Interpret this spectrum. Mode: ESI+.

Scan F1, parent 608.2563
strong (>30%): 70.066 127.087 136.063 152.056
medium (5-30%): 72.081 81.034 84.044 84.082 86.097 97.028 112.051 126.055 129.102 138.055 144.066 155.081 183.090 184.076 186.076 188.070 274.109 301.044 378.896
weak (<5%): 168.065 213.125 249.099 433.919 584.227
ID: Small ions: 144.066 C6H10NO3+, 138.055 C7H8NO2+, 136.063 C5H6N5+, 127.087 C6H11N2O+, 112.051 C4H6N3O+, 86.097 C5H12N+, 84.082 C5H10N+, 84.044 C4H6NO+, 81.034 C5H5O+, 72.081 C4H10N+, 70.066 C4H8N+. Possible markers: 136.063 (protonated adenine), 70.066 (proline immonium).

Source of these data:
Study organism: Rattus norvegicus
Instrument: Thermo Q Exactive HF-X Orbitrap
Preparation in this study: Cells washed with PBS, quenched in methanol, extracted with methanol:water 4:1 by freeze-thaw, reconstituted in methanol:water 7:3. HSS T3 reversed-phase UPLC, Q Exactive HF-X, positive and negative ESI, full scan m/z 75-1000 with data-dependent MS2.
This injection: method: positive ion mode, reversed phase HSS T3; chromatography: Reversed phase; ACQUITY UPLC HSS T3 (100 x 2.1mm,1.8um); material: Rat H9C2 cell line
Title: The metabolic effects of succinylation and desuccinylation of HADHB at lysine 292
